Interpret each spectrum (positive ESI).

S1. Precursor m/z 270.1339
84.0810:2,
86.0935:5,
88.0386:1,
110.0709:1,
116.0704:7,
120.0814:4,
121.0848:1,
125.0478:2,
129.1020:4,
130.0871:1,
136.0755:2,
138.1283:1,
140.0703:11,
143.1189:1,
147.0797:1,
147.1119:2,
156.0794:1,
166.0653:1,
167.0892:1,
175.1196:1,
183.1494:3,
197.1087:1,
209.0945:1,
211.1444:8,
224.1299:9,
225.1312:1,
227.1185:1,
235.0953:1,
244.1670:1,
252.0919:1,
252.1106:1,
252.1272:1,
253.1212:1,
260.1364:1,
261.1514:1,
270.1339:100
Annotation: Ion formula probably C13H20NO5+. A better scan would help confirm this. Observed at 110 s.

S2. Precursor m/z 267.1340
84.0452:4 C4H6NO+,
84.0809:16 C5H10N+,
86.0969:15 C5H12N+,
110.0697:4,
116.0727:9,
120.0815:45 C8H10N+,
121.0839:14,
129.1015:9 C6H13N2O+,
130.0827:4,
140.0712:5 C7H10NO2+,
143.0800:4,
143.1209:8,
159.1142:5,
166.0870:44 C9H12NO2+,
167.0815:5 C8H11N2O2+,
173.1266:7,
175.0500:4,
180.0611:4,
184.0724:4,
190.0989:5 C12H14O2+•,
195.0789:4,
197.0875:4,
202.0912:4,
211.1433:7 C11H19N2O2+,
221.1273:14,
224.1290:17 C12H18NO3+,
227.1115:4,
233.1659:4,
237.1481:5,
239.1577:5,
240.1465:4,
249.1265:12,
250.1209:4,
250.1402:6,
258.1483:4,
267.1342:100 precursor
Annotation: [M+H]+ of C13H18N2O4; a weak lead is H-Thr-Phe-OH, CC(O)C(N)C(=O)NC(Cc1ccccc1)C(=O)O or something close to it. Observed at 110 s.
Ranked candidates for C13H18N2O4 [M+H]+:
H-Thr-Phe-OH, CC(O)C(N)C(=O)NC(Cc1ccccc1)C(=O)O (0.43)
other (0.57)

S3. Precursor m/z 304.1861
84.0804:14 C5H10N+,
86.0960:100 C5H12N+,
110.0701:12,
116.0708:48 C5H10NO2+,
120.0633:11,
120.0816:9 C8H10N+,
129.1008:13,
130.0854:7 C6H12NO2+,
132.1005:14,
134.0447:8 C4H8NO4+,
136.0727:8,
156.0787:8,
157.1339:40 C8H17N2O+,
158.0968:8 C11H12N+,
166.0553:8,
173.1281:7 C8H17N2O2+,
175.0694:7,
183.1135:10 C9H15N2O2+,
185.1261:61,
186.1266:7,
187.1070:14 C8H15N2O3+,
187.1429:28,
191.1013:7,
201.1185:8,
203.1167:9,
215.1376:25,
229.1126:11,
233.1506:12 C10H21N2O4+,
240.1390:7,
269.1458:8,
285.1466:8,
286.1792:15,
295.1403:7,
298.1646:9,
302.1649:19,
304.1898:33 precursor
Annotation: Ion formula probably C13H26N3O5+. Observed at 97 s.
Ranked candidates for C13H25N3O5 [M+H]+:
Ala-Leu-Thr, CC(C)CC(NC(=O)C(C)N)C(=O)NC(C(=O)O)C(C)O (0.08)
Ala-Ile-Thr, CCC(C)C(NC(=O)C(C)N)C(=O)NC(C(=O)O)C(C)O (0.03)
Leu-Ala-Thr, CC(C)CC(N)C(=O)NC(C)C(=O)NC(C(=O)O)C(C)O (0.03)
other (0.86)

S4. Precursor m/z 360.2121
84.0796:14,
86.0959:76 C5H12N+,
114.0665:14 C4H8N3O+,
116.0707:12 C5H10NO2+,
128.0686:5,
129.1022:13 C6H13N2O+,
130.0497:13 C5H8NO3+,
133.0612:20 C4H9N2O3+,
147.0756:20 C5H11N2O3+,
148.0608:19 C5H10NO4+,
169.1011:5 C13H13+,
175.1159:4,
183.1492:8 C10H19N2O+,
185.0911:4,
185.1653:50 C10H21N2O+,
186.1651:7,
199.1806:15 C11H23N2O+,
201.1203:5,
213.0845:5,
213.1597:100 C11H21N2O2+,
214.1615:17,
215.1397:13 C10H19N2O3+,
227.1747:29 C12H23N2O2+,
228.1736:6,
231.1011:6 C14H15O3+,
242.1527:7,
243.1386:6,
245.1139:7 C10H17N2O5+,
246.1501:6 C15H20NO2+,
247.1293:15 C10H19N2O5+,
261.1433:21 C11H21N2O5+,
343.1896:5,
358.1480:9,
358.1960:19,
358.7055:4,
360.2113:45 precursor
Annotation: Likely formula C16H29N3O6 ([M+H]+, ion C16H30N3O6+). Observed at 103 s.
Ranked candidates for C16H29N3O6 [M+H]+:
Leu-Val-Glu, CC(C)CC(N)C(=O)NC(C(=O)NC(CCC(=O)O)C(=O)O)C(C)C (0.19)
Ile-Val-Glu, CCC(C)C(N)C(=O)NC(C(=O)NC(CCC(=O)O)C(=O)O)C(C)C (0.10)
Val-Leu-Glu, CC(C)CC(NC(=O)C(N)C(C)C)C(=O)NC(CCC(=O)O)C(=O)O (0.08)
Val-Ile-Glu, CCC(C)C(NC(=O)C(N)C(C)C)C(=O)NC(CCC(=O)O)C(=O)O (0.06)
other (0.57)

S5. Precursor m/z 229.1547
84.0809:12 C5H10N+,
85.0285:4 C4H5O2+,
86.0208:3,
86.0968:92 C5H12N+,
89.0353:3,
109.0749:4,
110.0712:4,
116.0704:64 C5H10NO2+,
118.0840:4,
120.0806:5 C8H10N+,
126.0441:4,
129.1019:11 C6H13N2O+,
133.0310:15,
140.0704:6 C7H10NO2+,
140.1054:5,
144.0995:5,
151.0854:5,
173.1302:4,
174.1199:4,
175.0794:4,
183.1146:4,
185.1520:4,
209.8056:4,
211.0824:3,
211.1103:7,
212.0941:15,
213.1241:4 C10H17N2O3+,
213.1595:4,
218.1454:4,
221.0638:4,
227.1141:4,
229.1542:100 precursor
Annotation: Likely formula C11H20N2O3 ([M+H]+, ion C11H21N2O3+). Observed at 98 s.

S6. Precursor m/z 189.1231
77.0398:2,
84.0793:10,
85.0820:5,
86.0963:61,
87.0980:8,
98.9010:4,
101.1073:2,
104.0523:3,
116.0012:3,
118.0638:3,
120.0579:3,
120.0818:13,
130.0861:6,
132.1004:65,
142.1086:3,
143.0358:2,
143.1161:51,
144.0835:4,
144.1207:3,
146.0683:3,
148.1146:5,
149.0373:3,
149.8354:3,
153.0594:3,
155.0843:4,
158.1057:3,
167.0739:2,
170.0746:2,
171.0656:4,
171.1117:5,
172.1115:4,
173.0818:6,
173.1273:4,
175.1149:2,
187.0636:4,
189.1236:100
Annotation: Composition C8H17N2O3+; not identified further. A better scan would help confirm this. Observed at 97 s.

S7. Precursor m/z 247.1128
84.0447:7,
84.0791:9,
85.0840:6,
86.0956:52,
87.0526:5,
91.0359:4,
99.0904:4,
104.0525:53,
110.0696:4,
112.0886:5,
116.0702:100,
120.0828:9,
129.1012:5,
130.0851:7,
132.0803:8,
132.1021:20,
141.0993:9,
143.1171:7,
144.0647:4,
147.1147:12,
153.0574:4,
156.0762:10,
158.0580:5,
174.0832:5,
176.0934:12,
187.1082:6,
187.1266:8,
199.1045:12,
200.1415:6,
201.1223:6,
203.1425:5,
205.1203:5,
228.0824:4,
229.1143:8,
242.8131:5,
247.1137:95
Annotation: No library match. No confident formula. By mass alone: 132.1021 C6H14NO2+, 84.0447 C4H6NO+. Observed at 100 s.

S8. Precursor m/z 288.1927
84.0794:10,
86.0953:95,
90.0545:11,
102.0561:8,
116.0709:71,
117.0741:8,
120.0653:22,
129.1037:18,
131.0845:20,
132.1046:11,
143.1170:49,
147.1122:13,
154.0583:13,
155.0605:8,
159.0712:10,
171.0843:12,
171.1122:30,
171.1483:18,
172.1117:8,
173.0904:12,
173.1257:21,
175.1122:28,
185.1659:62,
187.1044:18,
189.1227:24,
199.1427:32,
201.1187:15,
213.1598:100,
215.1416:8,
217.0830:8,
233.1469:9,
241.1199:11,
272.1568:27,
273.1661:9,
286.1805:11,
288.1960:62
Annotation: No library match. No confident formula. Precursor loses C2H5NO2 to 213.1598. By mass alone: 147.1122 C6H15N2O2+, 120.0653 C4H10NO3+, 116.0709 C5H10NO2+, 90.0545 C3H8NO2+. Observed at 99 s.

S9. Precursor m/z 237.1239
84.0801:9 C5H10N+,
86.0958:37 C5H12N+,
88.0384:6 C3H6NO2+,
116.0710:6 C5H10NO2+,
120.0803:88 C8H10N+,
121.0838:4,
129.1016:6 C6H13N2O+,
130.0883:7,
136.0783:7,
141.1037:7,
142.0871:4 C7H12NO2+,
147.1117:10,
148.1135:6,
149.0580:4,
149.0912:4 C5H13N2O3+,
155.0876:7,
163.1293:4,
166.0862:100 C9H12NO2+,
167.0910:9,
168.0927:4,
173.1267:9,
175.1190:14,
177.1010:5,
187.1022:6,
190.1201:17,
191.1227:10,
192.0879:18,
201.1241:14,
205.1259:6,
218.1189:6,
219.1142:6,
220.1249:4,
229.1139:4,
230.1612:5,
232.1419:5,
237.1245:86 precursor
Annotation: [M+H]+ of C12H16N2O3; a weak lead is Ala-phe, CC(N)C(=O)NC(Cc1ccccc1)C(=O)O or something close to it. A better scan would help confirm this. Observed at 107 s.
Ranked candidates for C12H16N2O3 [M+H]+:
Ala-phe, CC(N)C(=O)NC(Cc1ccccc1)C(=O)O (0.32)
beta-Ala-Phe, NCCC(=O)NC(Cc1ccccc1)C(=O)O (0.16)
other (0.52)

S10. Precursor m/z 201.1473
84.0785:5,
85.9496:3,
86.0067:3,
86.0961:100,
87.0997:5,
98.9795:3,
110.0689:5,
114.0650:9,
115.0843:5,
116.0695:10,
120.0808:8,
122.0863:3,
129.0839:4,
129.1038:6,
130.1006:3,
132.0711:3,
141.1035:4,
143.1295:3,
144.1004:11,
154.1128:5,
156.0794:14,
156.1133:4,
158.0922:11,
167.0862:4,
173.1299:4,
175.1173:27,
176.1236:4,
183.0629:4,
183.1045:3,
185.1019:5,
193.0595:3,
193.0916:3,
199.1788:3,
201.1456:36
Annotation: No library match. No confident formula. By mass alone: 158.0922 C6H12N3O2+. Observed at 102 s.

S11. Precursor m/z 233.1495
84.0801:8 C5H10N+,
86.0959:30 C5H12N+,
87.1005:10,
110.0716:4,
119.0473:3,
120.0805:4 C8H10N+,
121.0275:2 C7H5O2+,
129.1036:2,
130.0849:5,
132.1029:16 C6H14NO2+,
136.0751:3 C8H10NO+,
136.1143:4,
137.0574:3,
142.8302:2,
145.0595:2,
156.0878:4,
164.0921:3 C6H14NO4+,
175.1151:4,
186.1105:3,
187.1437:8 C9H19N2O2+,
188.1442:2,
191.1154:3,
200.0875:2,
200.1178:2,
201.1319:4,
205.0586:3,
209.1243:3,
209.1423:3,
214.1599:2,
215.1316:5,
215.1513:4,
216.1405:3,
230.1353:3,
231.1156:2,
231.1704:4,
233.1501:100 precursor
Annotation: Likely formula C10H20N2O4 ([M+H]+, ion C10H21N2O4+). Observed at 98 s.
Ranked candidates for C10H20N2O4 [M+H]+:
2-[(3-amino-2-hydroxybutanoyl)amino]-4-methylpentanoic acid, CC(C)CC(NC(=O)C(O)C(C)N)C(=O)O (0.14)
other (0.86)

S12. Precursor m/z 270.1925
84.0812:6 C5H10N+,
86.0961:10 C5H12N+,
88.0394:2 C3H6NO2+,
110.0694:3,
114.0695:3,
116.0698:14 C5H10NO2+,
120.0815:4 C8H10N+,
125.0485:7,
129.1030:11 C6H13N2O+,
130.0872:2 C6H12NO2+,
140.0710:15 C7H10NO2+,
141.1042:2,
143.1217:2,
144.0971:2,
147.1104:3,
148.1128:3 C10H14N+,
149.0672:2,
156.0773:3 C6H10N3O2+,
157.1049:4,
166.0870:2 C9H12NO2+,
171.1099:2,
183.0651:2,
183.1483:7,
184.1548:5 C8H18N5+,
185.1028:2 C7H13N4O2+,
187.1091:2,
211.1454:42,
212.1454:3,
224.1280:15 C10H16N4O2+•,
236.0862:2,
242.1960:4,
246.1422:2,
251.1376:5,
252.1266:2,
253.1171:2,
270.1928:100 precursor
Annotation: Composition C12H24N5O2+; not identified further. A better scan would help confirm this. Observed at 108 s.

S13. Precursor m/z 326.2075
84.0806:9 C5H10N+,
86.0960:11 C5H12N+,
110.0722:7 C5H8N3+,
112.0882:5,
114.0645:5,
116.0698:20 C5H10NO2+,
120.0567:8,
120.0803:22 C8H10N+,
121.0843:4,
126.0536:8,
126.0923:6 C7H12NO+,
129.1023:17 C6H13N2O+,
130.0903:5,
136.0749:5 C8H10NO+,
166.0614:56 C7H8N3O2+,
177.1050:5,
183.1511:15,
186.1199:6,
204.0878:5,
207.1134:5 C11H15N2O2+,
211.1448:59 C11H19N2O2+,
212.1449:4,
213.1240:100 C10H17N2O3+,
214.1287:5,
237.1006:4,
280.1456:5,
284.1585:4,
306.1440:5,
307.1399:6,
310.1292:4,
311.1701:5,
317.6690:4,
324.1108:5,
324.1537:25,
324.6635:5,
326.2076:91 precursor
Annotation: Likely formula C16H27N3O4 ([M+H]+, ion C16H28N3O4+). Observed at 109 s.
Ranked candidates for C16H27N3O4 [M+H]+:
Ile-Pro-Pro, CCC(C)C(N)C(=O)N1CCCC1C(=O)N1CCCC1C(=O)O (0.32)
Leu-Pro-Pro, CC(C)CC(N)C(=O)N1CCCC1C(=O)N1CCCC1C(=O)O (0.27)
other (0.41)

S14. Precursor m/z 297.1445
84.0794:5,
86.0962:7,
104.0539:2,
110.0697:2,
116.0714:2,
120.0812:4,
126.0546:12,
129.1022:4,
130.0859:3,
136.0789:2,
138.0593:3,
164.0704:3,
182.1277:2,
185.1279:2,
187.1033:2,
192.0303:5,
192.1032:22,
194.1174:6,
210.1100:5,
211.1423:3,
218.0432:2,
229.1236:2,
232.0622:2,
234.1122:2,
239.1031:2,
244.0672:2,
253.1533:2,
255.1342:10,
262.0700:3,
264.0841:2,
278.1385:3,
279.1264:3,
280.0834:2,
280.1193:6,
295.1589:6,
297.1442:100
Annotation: Composition C14H21N2O5+; not identified further. A better scan would help confirm this. Observed at 105 s.

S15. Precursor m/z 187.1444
84.0804:25 C5H10N+,
86.0445:2,
86.0957:100 C5H12N+,
87.1001:6,
90.0572:3,
98.9769:2,
118.0656:4,
118.0878:3,
120.0829:4,
123.0778:3,
127.0884:2,
129.0491:3,
129.1016:18 C6H13N2O+,
130.0850:33,
132.1030:14,
140.0710:3,
141.0701:5,
143.0774:2,
143.1190:3,
146.0578:6,
147.1128:62 C6H15N2O2+,
153.0346:2,
155.1118:3,
158.0917:2,
159.1101:2,
163.0977:2,
163.1161:4,
164.0825:2,
166.0602:3,
166.0929:3,
168.0642:4,
170.0040:2,
170.0615:3,
171.0793:2,
175.1220:3,
187.1446:59 precursor
Annotation: Likely formula C9H18N2O2 ([M+H]+, ion C9H19N2O2+). A better scan would help confirm this. Observed at 99 s.

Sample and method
Organism or sample type: Mus musculus
Acquired on: maXis
Preparation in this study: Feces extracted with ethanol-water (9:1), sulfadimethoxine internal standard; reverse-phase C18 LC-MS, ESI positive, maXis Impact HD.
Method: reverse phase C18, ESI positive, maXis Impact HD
Strain: FVB
Time: 2-3 months
Antibiotics: none
Health: TGFbrko
Extract: ethanol-water (9:1)
Treatment: normal chow diet
Material: feces
Dataset: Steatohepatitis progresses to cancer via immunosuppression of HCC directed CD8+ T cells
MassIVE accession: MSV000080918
